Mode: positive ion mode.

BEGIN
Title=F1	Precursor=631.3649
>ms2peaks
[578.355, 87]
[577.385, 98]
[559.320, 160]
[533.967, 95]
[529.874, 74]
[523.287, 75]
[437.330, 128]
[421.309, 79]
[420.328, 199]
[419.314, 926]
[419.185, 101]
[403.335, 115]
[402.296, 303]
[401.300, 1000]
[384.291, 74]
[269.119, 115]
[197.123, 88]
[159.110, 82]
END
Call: Best ion formula, uncertain: C32H55O12+. Confidence 0.57. Retention time: 544 s.
Peak formulas, by exact mass: 269.119 C17H17O3+ | 401.300 C26H41O3+ | 403.335 C30H43+ | 419.314 C26H43O4+ | 421.309 C29H41O2+ | 559.320 C32H47O8+ (loss of H8O4)

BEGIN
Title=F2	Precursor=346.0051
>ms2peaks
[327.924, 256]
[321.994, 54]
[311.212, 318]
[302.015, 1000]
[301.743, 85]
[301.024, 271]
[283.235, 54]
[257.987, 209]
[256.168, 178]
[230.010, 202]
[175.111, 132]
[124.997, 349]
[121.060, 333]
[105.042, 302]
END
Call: Neutral losses: CO2 to 302.015. Retention time: 548 s.

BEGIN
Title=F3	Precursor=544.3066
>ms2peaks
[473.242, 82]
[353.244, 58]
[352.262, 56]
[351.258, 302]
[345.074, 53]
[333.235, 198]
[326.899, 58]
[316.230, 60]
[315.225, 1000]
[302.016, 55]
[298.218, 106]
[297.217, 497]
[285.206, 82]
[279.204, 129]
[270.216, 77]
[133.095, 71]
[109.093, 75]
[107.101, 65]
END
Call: Best ion formula, uncertain: C27H46NO10+. Retention time: 549 s.

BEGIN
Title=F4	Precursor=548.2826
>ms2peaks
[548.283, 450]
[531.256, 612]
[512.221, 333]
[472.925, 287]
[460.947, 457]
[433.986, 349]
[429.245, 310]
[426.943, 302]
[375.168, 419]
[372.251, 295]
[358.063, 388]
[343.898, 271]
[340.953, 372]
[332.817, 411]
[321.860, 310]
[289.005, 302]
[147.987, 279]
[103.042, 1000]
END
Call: Neutral losses: NH3 to 531.256, C6H8O6 to 372.251. Retention time: 574 s.

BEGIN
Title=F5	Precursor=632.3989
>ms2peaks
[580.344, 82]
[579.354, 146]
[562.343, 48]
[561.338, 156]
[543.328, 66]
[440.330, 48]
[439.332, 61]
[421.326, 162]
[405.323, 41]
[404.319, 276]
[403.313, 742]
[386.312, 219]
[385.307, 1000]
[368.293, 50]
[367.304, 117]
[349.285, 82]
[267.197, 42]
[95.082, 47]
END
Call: Composition C32H58NO11+; not identified further. This ion alone may not settle the call. Retention time: 607 s.

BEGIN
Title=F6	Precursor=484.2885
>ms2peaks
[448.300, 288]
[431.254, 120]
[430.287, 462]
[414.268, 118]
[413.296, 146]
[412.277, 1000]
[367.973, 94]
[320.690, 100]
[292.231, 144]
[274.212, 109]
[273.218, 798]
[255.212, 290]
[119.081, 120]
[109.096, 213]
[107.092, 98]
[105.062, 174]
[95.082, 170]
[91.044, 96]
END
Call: Ion C25H42NO8+, likely [M+NH4]+ of C25H38O8; structure open. Confidence 0.70. Retention time: 610 s.
Peak formulas, by exact mass: 255.212 C19H27+ | 273.218 C19H29O+

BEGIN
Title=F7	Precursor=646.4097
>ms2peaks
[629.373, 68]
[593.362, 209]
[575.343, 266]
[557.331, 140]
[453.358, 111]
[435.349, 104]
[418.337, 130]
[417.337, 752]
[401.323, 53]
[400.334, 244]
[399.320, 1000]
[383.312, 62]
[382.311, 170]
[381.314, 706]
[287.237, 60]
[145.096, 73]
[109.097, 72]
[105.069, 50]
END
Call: Ion C33H60NO11+, likely [M+NH4]+ of C33H56O11; structure open. Retention time: 640 s.

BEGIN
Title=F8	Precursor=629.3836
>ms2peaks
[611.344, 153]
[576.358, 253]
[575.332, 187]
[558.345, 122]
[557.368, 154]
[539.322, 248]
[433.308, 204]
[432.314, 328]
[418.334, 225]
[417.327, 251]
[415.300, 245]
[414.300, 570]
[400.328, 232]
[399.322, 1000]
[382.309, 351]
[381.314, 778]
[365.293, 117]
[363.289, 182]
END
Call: Best ion formula, uncertain: C33H57O11+. This spectrum alone may not be enough to confirm it. Confidence 0.56. Retention time: 654 s.
Peak formulas, by exact mass: 363.289 C23H39O3+ | 399.322 C27H43O2+ | 433.308 C30H41O2+ (loss of C3H16O9) | 539.322 C29H47O9+ (loss of C4H10O2) | 557.368 C30H53O9+ (loss of C3H4O2)

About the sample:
Organism: Homo sapiens
MS platform: micrOTOF-Q II
Preparation in this study: Venous blood extracted with acetonitrile-methanol (1:1); reverse phase C18 LC, electrospray positive mode on a micrOTOF-Q II.
Sample: extract: acetonitrile-methanol (1:1); clinical group: COVID-19 (SARS-CoV-2), hospitalized; material: blood; method: reverse phase C18, ESI positive, micrOTOF-Q II
Title: Randomized clinical trial for the treatment of moderate to severe cases of the disease caused by the new coronavirus-2019 with chloroquine and placebo versus chloroquine and colchicine
Tags: SARS-CoV-2, Covid-19, chloroquine, colchicine, CoronaMassKB
Accession: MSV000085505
